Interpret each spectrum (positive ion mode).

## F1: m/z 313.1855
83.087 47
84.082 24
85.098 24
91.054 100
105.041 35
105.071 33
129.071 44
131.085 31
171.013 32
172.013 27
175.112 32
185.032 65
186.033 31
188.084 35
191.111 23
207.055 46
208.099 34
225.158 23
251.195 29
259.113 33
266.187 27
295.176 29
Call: Precursor loses H2O to 295.176. Low-mass fragments fit 105.071 C8H9+, 91.054 C7H7+, 83.087 C6H11+. Eluted at 321 s.

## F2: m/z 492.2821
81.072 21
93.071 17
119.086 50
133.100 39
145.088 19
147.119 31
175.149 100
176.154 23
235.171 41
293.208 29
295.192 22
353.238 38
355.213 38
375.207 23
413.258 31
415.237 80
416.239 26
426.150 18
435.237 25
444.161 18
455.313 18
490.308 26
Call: Best ion formula, uncertain: C23H42NO10+. Eluted at 318 s.

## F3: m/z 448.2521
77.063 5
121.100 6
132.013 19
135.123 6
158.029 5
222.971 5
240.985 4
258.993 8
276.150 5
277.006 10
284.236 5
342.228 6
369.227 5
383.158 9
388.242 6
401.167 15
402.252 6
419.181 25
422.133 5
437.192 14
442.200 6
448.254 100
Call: No confident match or formula. Eluted at 327 s.

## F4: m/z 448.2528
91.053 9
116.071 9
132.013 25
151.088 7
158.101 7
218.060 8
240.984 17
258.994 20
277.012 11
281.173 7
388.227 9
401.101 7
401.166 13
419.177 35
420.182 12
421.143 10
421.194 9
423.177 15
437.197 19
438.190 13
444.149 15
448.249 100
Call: Low-mass fragments fit 116.071 C5H10NO2+. Eluted at 326 s.

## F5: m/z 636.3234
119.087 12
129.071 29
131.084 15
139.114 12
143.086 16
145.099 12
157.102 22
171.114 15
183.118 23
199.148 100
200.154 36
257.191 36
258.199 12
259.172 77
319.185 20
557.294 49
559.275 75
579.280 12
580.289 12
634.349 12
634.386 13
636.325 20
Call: Low-mass fragments fit 157.102 C12H13+, 143.086 C11H11+, 129.071 C10H9+, 119.087 C9H11+. Eluted at 318 s.

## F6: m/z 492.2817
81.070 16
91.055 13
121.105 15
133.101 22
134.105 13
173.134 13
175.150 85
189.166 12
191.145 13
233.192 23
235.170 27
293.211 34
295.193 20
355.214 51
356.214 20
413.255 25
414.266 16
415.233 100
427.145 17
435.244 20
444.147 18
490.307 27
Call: Ion C23H42NO10+, likely [M+NH4]+ of C23H38O10; structure open. This scan alone may not settle the call. Eluted at 319 s.
Assigned peaks: 415.233 = C21H35O8+ loss of C2H7NO2 | 414.266 = C22H38O7+• | 413.255 = C22H37O7+ loss of CH5NO3 | 355.214 = C19H31O6+ | 295.193 = C17H27O4+ | 293.211 = C18H29O3+ | 235.170 = C15H23O2+ | 233.192 = C16H25O+ | 191.145 = C13H19O+ | 175.150 = C13H19+ | 173.134 = C13H17+ | 91.055 = C7H7+ | 81.070 = C6H9+

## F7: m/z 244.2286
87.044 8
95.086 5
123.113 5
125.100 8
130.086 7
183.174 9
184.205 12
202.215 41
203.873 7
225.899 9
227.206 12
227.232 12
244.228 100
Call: Composition C14H30NO2+; not identified further. This scan alone may not settle the call. Eluted at 317 s.

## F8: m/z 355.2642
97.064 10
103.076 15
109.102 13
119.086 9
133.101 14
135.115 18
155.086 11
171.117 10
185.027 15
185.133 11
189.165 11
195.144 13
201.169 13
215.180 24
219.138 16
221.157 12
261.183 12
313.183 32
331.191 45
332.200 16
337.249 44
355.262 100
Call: Low-mass fragments fit 155.086 C12H11+, 119.086 C9H11+, 109.102 C8H13+. Eluted at 323 s.

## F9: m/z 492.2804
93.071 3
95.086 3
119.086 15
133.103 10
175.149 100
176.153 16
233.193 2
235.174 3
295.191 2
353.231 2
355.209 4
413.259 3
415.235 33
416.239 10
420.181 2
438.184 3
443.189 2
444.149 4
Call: Ion C23H42NO10+, likely [M+NH4]+ of C23H38O10; structure open. This scan alone may not settle the call. Eluted at 326 s.
Assigned peaks: 415.235 = C21H35O8+ loss of C2H7NO2 | 175.149 = C13H19+ | 119.086 = C9H11+

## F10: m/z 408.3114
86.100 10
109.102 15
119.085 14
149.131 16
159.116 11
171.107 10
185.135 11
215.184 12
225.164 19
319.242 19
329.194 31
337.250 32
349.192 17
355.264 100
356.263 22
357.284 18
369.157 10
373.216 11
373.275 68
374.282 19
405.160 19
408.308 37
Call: Composition C24H42NO4+; not identified further. Eluted at 322 s.

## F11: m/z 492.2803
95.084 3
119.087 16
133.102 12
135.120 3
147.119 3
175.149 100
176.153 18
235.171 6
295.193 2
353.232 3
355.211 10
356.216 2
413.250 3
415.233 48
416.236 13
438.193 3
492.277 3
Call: Ion C23H42NO10+, likely [M+NH4]+ of C23H38O10; structure open. Likely class: Carboxylic acids and derivatives. Eluted at 326 s.
Assigned peaks: 415.233 = C21H35O8+ loss of C2H7NO2 | 235.171 = C15H23O2+ | 175.149 = C13H19+ | 119.087 = C9H11+
Candidates for C23H38O10 [M+NH4]+, with the chance of each: (4,6,7,9-tetraacetyloxy-5-propyldecan-2-yl) acetate, CCCC(C(CC(C)OC(C)=O)OC(C)=O)C(OC(C)=O)C(CC(C)OC(C)=O)OC(C)=O 9% | CCCC(CC(CC(CC(CC(C)OC(C)=O)OC(C)=O)OC(C)=O)OC(C)=O)OC(C)=O (in silico) 5% | not listed 86%

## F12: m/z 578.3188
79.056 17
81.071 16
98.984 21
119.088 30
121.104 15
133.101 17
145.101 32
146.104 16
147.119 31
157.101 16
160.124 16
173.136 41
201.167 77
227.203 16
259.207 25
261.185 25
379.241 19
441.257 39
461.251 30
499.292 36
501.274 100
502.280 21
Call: Best ion formula, uncertain: C27H48NO12+. Eluted at 328 s.

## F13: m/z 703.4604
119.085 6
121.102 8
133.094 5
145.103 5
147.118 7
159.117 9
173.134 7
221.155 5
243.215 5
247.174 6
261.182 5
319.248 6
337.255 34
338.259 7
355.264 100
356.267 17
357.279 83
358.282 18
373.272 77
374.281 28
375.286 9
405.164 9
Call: Low-mass fragments fit 173.134 C13H17+, 147.118 C11H15+, 121.102 C9H13+. Eluted at 322 s.

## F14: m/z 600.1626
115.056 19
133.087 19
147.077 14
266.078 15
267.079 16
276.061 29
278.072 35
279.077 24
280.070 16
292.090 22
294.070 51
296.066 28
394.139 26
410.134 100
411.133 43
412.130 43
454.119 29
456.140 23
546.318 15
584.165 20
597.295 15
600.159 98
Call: Low-mass fragments fit 147.077 C5H11N2O3+. Eluted at 320 s.

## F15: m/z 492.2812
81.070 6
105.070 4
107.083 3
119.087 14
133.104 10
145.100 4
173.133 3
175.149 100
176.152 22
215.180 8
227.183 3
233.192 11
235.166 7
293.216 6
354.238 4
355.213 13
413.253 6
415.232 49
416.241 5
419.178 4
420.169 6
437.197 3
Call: Ion C23H42NO10+, likely [M+NH4]+ of C23H38O10; structure open. Likely class: Carboxylic acids and derivatives. Eluted at 325 s.
Assigned peaks: 415.232 = C21H35O8+ loss of C2H7NO2 | 355.213 = C19H31O6+ | 233.192 = C16H25O+ | 215.180 = C16H23+ | 175.149 = C13H19+ | 119.087 = C9H11+ | 105.070 = C8H9+ | 81.070 = C6H9+
Candidates for C23H38O10 [M+NH4]+, with the chance of each: (4,6,7,9-tetraacetyloxy-5-propyldecan-2-yl) acetate, CCCC(C(CC(C)OC(C)=O)OC(C)=O)C(OC(C)=O)C(CC(C)OC(C)=O)OC(C)=O 9% | CCCC(CC(CC(CC(CC(C)OC(C)=O)OC(C)=O)OC(C)=O)OC(C)=O)OC(C)=O (in silico) 5% | not listed 86%

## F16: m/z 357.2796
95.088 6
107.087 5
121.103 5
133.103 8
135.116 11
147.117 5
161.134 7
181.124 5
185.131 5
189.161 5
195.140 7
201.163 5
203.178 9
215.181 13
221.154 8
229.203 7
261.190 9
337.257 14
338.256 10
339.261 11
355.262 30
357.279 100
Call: Composition C24H37O2+; not identified further. Eluted at 322 s.

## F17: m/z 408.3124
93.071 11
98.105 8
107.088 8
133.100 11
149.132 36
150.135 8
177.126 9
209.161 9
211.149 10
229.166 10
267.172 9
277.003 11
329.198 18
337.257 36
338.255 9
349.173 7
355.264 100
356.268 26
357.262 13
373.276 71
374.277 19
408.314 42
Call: Ion C24H42NO4+, likely [M+NH4]+ of C24H38O4; structure open. Eluted at 323 s.
Assigned peaks: 408.314 = C24H42NO4+ (precursor) | 373.276 = C24H37O3+ loss of H2O + NH3 | 355.264 = C24H35O2+ loss of 2 H2O + NH3 | 337.257 = C24H33O+ loss of H9NO3 | 211.149 = C16H19+ | 93.071 = C7H9+
Candidates for C24H38O4 [M+NH4]+, with the chance of each: 3a,7k-chenodeoxy-cholic-acid, CC(CCC(=O)O)C1CCC2C3C(=O)CC4CC(O)CCC4(C)C3CCC12C 30% | CC(CCC(=O)O)C1CCC2C3CC(=O)C4CC(O)CCC4(C)C3CCC12C 13% | 7alpha-hydroxy-3-oxo-5beta-cholan-24-oate, CC(CCC(=O)O)C1CCC2C3C(O)CC4CC(=O)CCC4(C)C3CCC12C 10% | not listed 47%

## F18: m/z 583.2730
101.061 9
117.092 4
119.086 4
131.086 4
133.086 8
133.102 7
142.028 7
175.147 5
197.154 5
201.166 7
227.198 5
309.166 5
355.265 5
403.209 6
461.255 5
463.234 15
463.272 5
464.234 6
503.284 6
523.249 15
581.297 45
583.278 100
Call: Best ion formula, uncertain: C27H44NaO12+. This scan alone may not settle the call. Eluted at 328 s.

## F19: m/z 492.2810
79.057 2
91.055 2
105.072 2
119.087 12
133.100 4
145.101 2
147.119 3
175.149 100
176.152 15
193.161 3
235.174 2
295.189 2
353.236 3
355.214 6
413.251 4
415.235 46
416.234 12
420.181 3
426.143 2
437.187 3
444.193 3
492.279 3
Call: Ion C23H42NO10+, likely [M+NH4]+ of C23H38O10; structure open. Likely class: Carboxylic acids and derivatives. Eluted at 327 s.
Assigned peaks: 492.279 = C23H42NO10+ (precursor) | 415.235 = C21H35O8+ loss of C2H7NO2 | 355.214 = C19H31O6+ | 175.149 = C13H19+ | 119.087 = C9H11+
Candidates for C23H38O10 [M+NH4]+, with the chance of each: (4,6,7,9-tetraacetyloxy-5-propyldecan-2-yl) acetate, CCCC(C(CC(C)OC(C)=O)OC(C)=O)C(OC(C)=O)C(CC(C)OC(C)=O)OC(C)=O 9% | CCCC(CC(CC(CC(CC(C)OC(C)=O)OC(C)=O)OC(C)=O)OC(C)=O)OC(C)=O (in silico) 5% | not listed 86%

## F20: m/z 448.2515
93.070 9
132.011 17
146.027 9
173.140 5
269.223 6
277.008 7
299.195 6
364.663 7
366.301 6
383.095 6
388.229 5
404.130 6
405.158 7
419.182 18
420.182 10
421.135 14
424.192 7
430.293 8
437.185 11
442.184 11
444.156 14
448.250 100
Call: Low-mass fragments fit 173.140 C7H17N4O+, 93.070 C7H9+. Eluted at 325 s.

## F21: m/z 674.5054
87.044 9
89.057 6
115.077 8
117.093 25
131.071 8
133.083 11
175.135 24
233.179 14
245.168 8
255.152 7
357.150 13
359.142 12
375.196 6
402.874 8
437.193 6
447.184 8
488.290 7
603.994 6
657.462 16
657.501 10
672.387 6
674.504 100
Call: Low-mass fragments fit 115.077 C6H11O2+, 87.044 C4H7O2+. Eluted at 318 s.

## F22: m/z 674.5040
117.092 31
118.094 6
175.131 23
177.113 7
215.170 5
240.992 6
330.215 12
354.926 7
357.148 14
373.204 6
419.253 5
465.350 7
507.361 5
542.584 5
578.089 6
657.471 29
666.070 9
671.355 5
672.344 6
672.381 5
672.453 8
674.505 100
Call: Composition C33H72NO12+; not identified further. This scan alone may not settle the call. Eluted at 317 s.

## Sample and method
Sample origin: Homo sapiens
MS platform: maXis
Study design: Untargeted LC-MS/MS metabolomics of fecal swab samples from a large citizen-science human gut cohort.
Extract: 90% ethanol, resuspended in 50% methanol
Material: feces
Data set: AmericanGut3K dataset
